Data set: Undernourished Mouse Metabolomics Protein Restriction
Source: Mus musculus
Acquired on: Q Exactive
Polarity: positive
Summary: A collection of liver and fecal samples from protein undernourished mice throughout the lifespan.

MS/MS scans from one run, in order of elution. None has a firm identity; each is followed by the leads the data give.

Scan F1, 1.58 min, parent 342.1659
70.0652 100 C4H8N+
84.0444 5 C4H6NO+
102.0548 2
116.0707 16 C5H10NO2+
199.1077 18 C9H15N2O3+ (C6H9NO3 lost)
227.1025 39 C10H15N2O4+ (C5H9NO2 lost)
342.1653 8 precursor
[M+H]+ of C15H23N3O6; probably Pro-Glu-Pro, O=C(O)CCC(NC(=O)C1CCCN1)C(=O)N1CCCC1C(=O)O or a near isomer. Likely class: Polypeptides.
Candidates for C15H23N3O6 [M+H]+, with the chance of each: Pro-Glu-Pro, O=C(O)CCC(NC(=O)C1CCCN1)C(=O)N1CCCC1C(=O)O 72%; other 28%

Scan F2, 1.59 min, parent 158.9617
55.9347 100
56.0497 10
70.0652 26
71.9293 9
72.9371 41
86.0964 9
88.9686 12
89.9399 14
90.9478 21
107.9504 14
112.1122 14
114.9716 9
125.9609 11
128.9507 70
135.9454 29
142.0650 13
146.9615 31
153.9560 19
Reads as inorganic or metal-containing ion.

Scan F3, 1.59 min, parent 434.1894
70.0652 7 C4H8N+
71.0856 3 C5H11+
72.0808 19 C4H10N+
84.0809 7 C5H10N+
99.0552 3 C4H7N2O+
107.9938 4 C2H6NS2+
112.0393 7 C5H6NO2+
112.1122 7 C7H14N+
127.0867 23 C6H11N2O+
151.0867 3 C8H11N2O+
153.0410 14
159.0589 4 C6H11N2OS+
169.0972 21 C8H13N2O2+
183.1131 3 C9H15N2O2+
201.0694 13
323.1565 5 C12H27N4O2S2+ (C5H5NO2 lost)
416.1773 3 C17H30N5O3S2+ (H2O lost)
434.1890 100 precursor
Ion C17H32N5O4S2+, likely [M+H]+ of C17H31N5O4S2; structure open.

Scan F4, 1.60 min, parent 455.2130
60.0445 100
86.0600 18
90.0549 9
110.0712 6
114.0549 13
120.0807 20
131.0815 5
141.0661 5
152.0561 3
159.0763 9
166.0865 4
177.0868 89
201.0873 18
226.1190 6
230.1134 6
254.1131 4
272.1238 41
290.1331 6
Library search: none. No confident formula. Low-mass fragments fit 159.0763 C6H11N2O3+, 120.0807 C8H10N+, 114.0549 C5H8NO2+, 110.0712 C5H8N3+, 90.0549 C3H8NO2+, 86.0600 C4H8NO+, 60.0445 C2H6NO+.

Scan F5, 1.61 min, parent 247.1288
55.0545 5 C4H7+ (C6H12N2O5 lost)
56.0498 3
70.0652 8 C4H8N+ (C6H11NO5 lost)
72.0808 100 C4H10N+ valine immonium
84.0444 71 C4H6NO+ (C6H13NO4 lost)
86.0966 1
102.0550 2
118.0863 60 C5H12NO2+ (C5H7NO3 lost)
130.0500 14 C5H8NO3+ (C5H11NO2 lost)
138.0915 1
156.1023 5 C8H14NO2+ (C2H5NO3 lost)
184.0969 19 C9H14NO3+ (CH5NO2 lost)
230.1024 12 C10H16NO5+ (NH3 lost)
247.1292 21 precursor
[M+H]+ of C10H18N2O5, probably gamma-glutamylvaline, CC(C)C(NC(=O)CCC(N)C(=O)O)C(=O)O. Likely class: Carboxylic acids and derivatives.
Candidates for C10H18N2O5 [M+H]+, with the chance of each: gamma-glutamylvaline, CC(C)C(NC(=O)CCC(N)C(=O)O)C(=O)O 71%; 2-amino-5-[[(1S)-1-carboxybutyl]amino]-5-oxopentanoic acid, CCCC(NC(=O)CCC(N)C(=O)O)C(=O)O 4%; other 25%

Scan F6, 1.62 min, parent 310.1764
70.0651 100 C4H8N+
72.0808 2
84.0444 2
84.0806 1
98.0600 14 C5H8NO+
116.0706 15 C5H10NO2+ (C10H14N2O2 lost)
120.0808 1
121.0284 2
126.0549 10 C6H8NO2+ (C9H16N2O2 lost)
135.0224 1
136.0760 3
165.0551 1
167.1181 2
182.0814 3
195.1126 8 C10H15N2O2+ (C5H9NO2 lost)
213.1233 42 C10H17N2O3+ (C5H7NO lost)
310.1759 35 precursor
[M+H]+ of C15H23N3O4; probably Pro-Pro-Pro, O=C(O)C1CCCN1C(=O)C1CCCN1C(=O)C1CCCN1 or a near isomer. Likely class: Polypeptides.
Candidates for C15H23N3O4 [M+H]+, with the chance of each: Pro-Pro-Pro, O=C(O)C1CCCN1C(=O)C1CCCN1C(=O)C1CCCN1 79%; other 21%

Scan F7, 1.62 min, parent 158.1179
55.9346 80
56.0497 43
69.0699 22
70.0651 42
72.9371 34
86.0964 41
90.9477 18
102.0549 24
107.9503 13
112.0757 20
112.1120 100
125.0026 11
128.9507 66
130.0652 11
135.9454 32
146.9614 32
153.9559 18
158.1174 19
Composition C8H16NO2+; not identified further. A better scan would help confirm this. Some main peaks are unassigned, so the spectrum may be mixed.

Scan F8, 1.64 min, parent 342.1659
70.0652 100 C4H8N+
84.0444 5 C4H6NO+
102.0548 2
116.0707 16 C5H10NO2+
199.1077 20 C9H15N2O3+ (C6H9NO3 lost)
227.1025 42 C10H15N2O4+ (C5H9NO2 lost)
342.1657 8 precursor
[M+H]+ of C15H23N3O6; probably Pro-Glu-Pro, O=C(O)CCC(NC(=O)C1CCCN1)C(=O)N1CCCC1C(=O)O or a near isomer. Likely class: Polypeptides.
Candidates for C15H23N3O6 [M+H]+, with the chance of each: Pro-Glu-Pro, O=C(O)CCC(NC(=O)C1CCCN1)C(=O)N1CCCC1C(=O)O 72%; other 28%

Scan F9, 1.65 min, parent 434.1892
57.0701 5 C4H9+
70.0652 7 C4H8N+
71.0857 9 C5H11+
72.0808 29 C4H10N+
84.0809 13 C5H10N+
85.1011 6 C6H13+
112.0396 9 C5H6NO2+
112.1122 11 C7H14N+
120.0809 7 C8H10N+
127.0868 25 C6H11N2O+
149.0237 7 C8H5O3+
153.0409 34
159.0590 6 C6H11N2OS+
169.0972 25 C8H13N2O2+
201.0690 15
323.1564 4 C12H27N4O2S2+ (C5H5NO2 lost)
416.1793 6 C17H30N5O3S2+ (H2O lost)
434.1888 100 precursor
Best ion formula, uncertain: C17H32N5O4S2+.

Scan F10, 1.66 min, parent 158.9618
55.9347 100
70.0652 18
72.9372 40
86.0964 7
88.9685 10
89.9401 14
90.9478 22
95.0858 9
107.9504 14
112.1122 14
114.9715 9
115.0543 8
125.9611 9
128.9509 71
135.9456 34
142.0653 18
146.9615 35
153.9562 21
Reads as inorganic or metal-containing ion.

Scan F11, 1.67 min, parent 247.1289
55.0545 6 C4H7+ (C6H12N2O5 lost)
56.0497 3
70.0653 2
72.0808 100 C4H10N+ valine immonium
84.0444 63 C4H6NO+ (C6H13NO4 lost)
102.0551 2
118.0863 61 C5H12NO2+ (C5H7NO3 lost)
130.0501 12 C5H8NO3+ (C5H11NO2 lost)
156.1021 6 C8H14NO2+ (C2H5NO3 lost)
184.0969 17 C9H14NO3+ (CH5NO2 lost)
230.1021 11 C10H16NO5+ (NH3 lost)
247.1289 25 precursor
[M+H]+ of C10H18N2O5, probably gamma-glutamylvaline, CC(C)C(NC(=O)CCC(N)C(=O)O)C(=O)O. Likely class: Carboxylic acids and derivatives.
Candidates for C10H18N2O5 [M+H]+, with the chance of each: gamma-glutamylvaline, CC(C)C(NC(=O)CCC(N)C(=O)O)C(=O)O 71%; 2-amino-5-[[(1S)-1-carboxybutyl]amino]-5-oxopentanoic acid, CCCC(NC(=O)CCC(N)C(=O)O)C(=O)O 4%; other 25%

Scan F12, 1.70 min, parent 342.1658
70.0652 100 C4H8N+
84.0445 5 C4H6NO+
86.0963 1
102.0552 2
110.0714 2
116.0708 16 C5H10NO2+
181.0968 1
199.1081 21 C9H15N2O3+ (C6H9NO3 lost)
227.1028 39 C10H15N2O4+ (C5H9NO2 lost)
245.1139 1
324.1545 1
342.1655 8 precursor
[M+H]+ of C15H23N3O6; probably Pro-Glu-Pro, O=C(O)CCC(NC(=O)C1CCCN1)C(=O)N1CCCC1C(=O)O or a near isomer. Likely class: Polypeptides.
Candidates for C15H23N3O6 [M+H]+, with the chance of each: Pro-Glu-Pro, O=C(O)CCC(NC(=O)C1CCCN1)C(=O)N1CCCC1C(=O)O 73%; other 27%

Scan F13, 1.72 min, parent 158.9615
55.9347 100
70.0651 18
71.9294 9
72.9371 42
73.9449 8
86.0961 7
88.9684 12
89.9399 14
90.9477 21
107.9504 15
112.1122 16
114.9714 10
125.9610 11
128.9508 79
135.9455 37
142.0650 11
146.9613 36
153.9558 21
Reads as inorganic or metal-containing ion.

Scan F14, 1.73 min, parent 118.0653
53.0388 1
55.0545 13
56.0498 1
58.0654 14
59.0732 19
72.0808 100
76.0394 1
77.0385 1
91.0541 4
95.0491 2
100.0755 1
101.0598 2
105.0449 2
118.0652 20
Composition C8H8N+; not identified further.

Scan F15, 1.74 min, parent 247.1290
55.0545 5 C4H7+ (C6H12N2O5 lost)
56.0497 3
72.0808 100 C4H10N+ valine immonium
84.0444 62 C4H6NO+ (C6H13NO4 lost)
102.0550 2
118.0863 60 C5H12NO2+ (C5H7NO3 lost)
130.0499 12 C5H8NO3+ (C5H11NO2 lost)
156.1020 4
184.0968 18 C9H14NO3+ (CH5NO2 lost)
229.1182 2
230.1021 11 C10H16NO5+ (NH3 lost)
247.1284 23 precursor
[M+H]+ of C10H18N2O5, probably gamma-glutamylvaline, CC(C)C(NC(=O)CCC(N)C(=O)O)C(=O)O. Likely class: Carboxylic acids and derivatives.
Candidates for C10H18N2O5 [M+H]+, with the chance of each: gamma-glutamylvaline, CC(C)C(NC(=O)CCC(N)C(=O)O)C(=O)O 71%; 2-amino-5-[[(1S)-1-carboxybutyl]amino]-5-oxopentanoic acid, CCCC(NC(=O)CCC(N)C(=O)O)C(=O)O 4%; other 25%

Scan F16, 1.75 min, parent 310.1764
70.0652 100 C4H8N+
72.0805 1
84.0447 2
84.0806 2
86.0964 2
98.0601 14 C5H8NO+
116.0708 18 C5H10NO2+ (C10H14N2O2 lost)
120.0802 2
126.0550 10 C6H8NO2+ (C9H16N2O2 lost)
136.0758 4 C8H10NO+ (C7H14N2O3 lost)
176.1137 1
182.0820 2
193.0969 2
195.1128 9 C10H15N2O2+ (C5H9NO2 lost)
197.0453 1
213.1235 46 C10H17N2O3+ (C5H7NO lost)
274.0917 2
310.1758 38 precursor
[M+H]+ of C15H23N3O4; probably Pro-Pro-Pro, O=C(O)C1CCCN1C(=O)C1CCCN1C(=O)C1CCCN1 or a near isomer. Likely class: Polypeptides.
Candidates for C15H23N3O4 [M+H]+, with the chance of each: Pro-Pro-Pro, O=C(O)C1CCCN1C(=O)C1CCCN1C(=O)C1CCCN1 79%; other 21%

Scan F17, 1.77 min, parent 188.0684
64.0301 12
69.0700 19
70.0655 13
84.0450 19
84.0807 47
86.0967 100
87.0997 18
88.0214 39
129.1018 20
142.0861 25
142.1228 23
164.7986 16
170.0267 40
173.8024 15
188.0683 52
Best ion formula, uncertain: C9H11NNaO2+. This ion alone may not settle the call.

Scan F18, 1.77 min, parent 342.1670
52.9194 1
70.0652 100 C4H8N+
84.0446 5 C4H6NO+
102.0548 2
110.0714 3
111.8659 1
116.0707 17 C5H10NO2+
120.0813 2
137.9663 1
143.0130 1
164.1717 1
166.0867 2
181.0970 2
199.1078 20 C9H15N2O3+ (C6H9NO3 lost)
202.0637 1
227.1026 45 C10H15N2O4+ (C5H9NO2 lost)
237.1183 1
342.1646 11 precursor
[M+H]+ of C15H23N3O6; probably Pro-Glu-Pro, O=C(O)CCC(NC(=O)C1CCCN1)C(=O)N1CCCC1C(=O)O or a near isomer. Likely class: Polypeptides.
Candidates for C15H23N3O6 [M+H]+, with the chance of each: Pro-Glu-Pro, O=C(O)CCC(NC(=O)C1CCCN1)C(=O)N1CCCC1C(=O)O 72%; other 28%

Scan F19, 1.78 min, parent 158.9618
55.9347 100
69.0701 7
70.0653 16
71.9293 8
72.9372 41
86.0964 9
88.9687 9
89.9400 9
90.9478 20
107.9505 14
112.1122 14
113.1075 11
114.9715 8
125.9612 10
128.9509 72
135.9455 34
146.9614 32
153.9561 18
Reads as inorganic or metal-containing ion.

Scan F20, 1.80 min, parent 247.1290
55.0545 6 C4H7+ (C6H12N2O5 lost)
56.0498 3
72.0808 100 C4H10N+ valine immonium
84.0445 63 C4H6NO+ (C6H13NO4 lost)
102.0550 2
118.0863 66 C5H12NO2+ (C5H7NO3 lost)
130.0500 14 C5H8NO3+ (C5H11NO2 lost)
137.1075 1
138.0915 1
156.1022 6 C8H14NO2+ (C2H5NO3 lost)
184.0971 17 C9H14NO3+ (CH5NO2 lost)
229.1195 1
230.1023 13 C10H16NO5+ (NH3 lost)
247.1289 25 precursor
[M+H]+ of C10H18N2O5, probably gamma-glutamylvaline, CC(C)C(NC(=O)CCC(N)C(=O)O)C(=O)O. Likely class: Carboxylic acids and derivatives.
Candidates for C10H18N2O5 [M+H]+, with the chance of each: gamma-glutamylvaline, CC(C)C(NC(=O)CCC(N)C(=O)O)C(=O)O 71%; 2-amino-5-[[(1S)-1-carboxybutyl]amino]-5-oxopentanoic acid, CCCC(NC(=O)CCC(N)C(=O)O)C(=O)O 4%; other 25%

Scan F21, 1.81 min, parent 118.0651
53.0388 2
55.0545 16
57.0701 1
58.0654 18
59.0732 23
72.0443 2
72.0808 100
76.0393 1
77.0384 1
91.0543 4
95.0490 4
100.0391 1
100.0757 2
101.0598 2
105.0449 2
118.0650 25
Composition C8H8N+; not identified further.

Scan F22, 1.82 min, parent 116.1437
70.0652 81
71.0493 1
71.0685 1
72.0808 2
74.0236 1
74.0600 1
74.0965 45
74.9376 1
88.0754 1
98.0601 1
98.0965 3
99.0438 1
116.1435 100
Ion C7H18N+, likely [M+H]+ of C7H17N; structure open.

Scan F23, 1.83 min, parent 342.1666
70.0652 100 C4H8N+
84.0444 4 C4H6NO+
102.0550 3
110.0715 2
116.0707 18 C5H10NO2+
120.0808 1
181.0976 1
199.1077 19 C9H15N2O3+ (C6H9NO3 lost)
227.1027 41 C10H15N2O4+ (C5H9NO2 lost)
245.1127 1
342.1667 8 precursor
[M+H]+ of C15H23N3O6; probably Pro-Glu-Pro, O=C(O)CCC(NC(=O)C1CCCN1)C(=O)N1CCCC1C(=O)O or a near isomer. Likely class: Polypeptides.
Candidates for C15H23N3O6 [M+H]+, with the chance of each: Pro-Glu-Pro, O=C(O)CCC(NC(=O)C1CCCN1)C(=O)N1CCCC1C(=O)O 73%; other 27%

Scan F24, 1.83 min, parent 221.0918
72.0444 15 C3H6NO+ (C8H7NO2 lost)
85.0649 11 C5H9O+ (C6H4N2O2 lost)
86.0683 10
90.0550 95 C3H8NO2+ (C8H5NO lost)
91.0582 50
98.0236 13 C4H4NO2+ (C7H9NO lost)
99.0271 9
124.0758 8 C7H10NO+ (C4H3NO2 lost)
125.0793 14
130.0653 34 C9H8N+ (C2H5NO3 lost)
132.0444 29 C8H6NO+ (C3H7NO2 lost)
143.0898 9
157.0760 14 C10H9N2+ (CH2O2 + H2O lost)
158.0601 60 C10H8NO+ (CH5NO2 lost)
175.0867 100 C10H11N2O+ (CH2O2 lost)
185.1003 26
203.1109 40
221.0923 31 precursor
Ion C11H13N2O3+, likely [M+H]+ of C11H12N2O3; structure open.
Candidates for C11H12N2O3 [M+H]+, with the chance of each: Oxindolylalanine, NC(CC1C(=O)Nc2ccccc21)C(=O)O 48%; 2-amino-3-(3-hydroxyindol-3-yl)propanoic acid, NC(CC1(O)C=Nc2ccccc21)C(=O)O 4%; 2-(3-amino-2-oxo-3,4-dihydro-1H-quinolin-4-yl)acetic acid, NC1C(=O)Nc2ccccc2C1CC(=O)O 4%; other 44%

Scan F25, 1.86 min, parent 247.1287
55.0545 6 C4H7+ (C6H12N2O5 lost)
56.0498 3
72.0809 100 C4H10N+ valine immonium
84.0445 64 C4H6NO+ (C6H13NO4 lost)
86.0965 2
102.0551 1
118.0864 56 C5H12NO2+ (C5H7NO3 lost)
130.0500 13 C5H8NO3+ (C5H11NO2 lost)
156.1019 4 C8H14NO2+ (C2H5NO3 lost)
184.0970 18 C9H14NO3+ (CH5NO2 lost)
201.1229 1
230.1022 11 C10H16NO5+ (NH3 lost)
247.1288 24 precursor
[M+H]+ of C10H18N2O5, probably gamma-glutamylvaline, CC(C)C(NC(=O)CCC(N)C(=O)O)C(=O)O. Likely class: Carboxylic acids and derivatives.
Candidates for C10H18N2O5 [M+H]+, with the chance of each: gamma-glutamylvaline, CC(C)C(NC(=O)CCC(N)C(=O)O)C(=O)O 71%; 2-amino-5-[[(1S)-1-carboxybutyl]amino]-5-oxopentanoic acid, CCCC(NC(=O)CCC(N)C(=O)O)C(=O)O 4%; other 25%
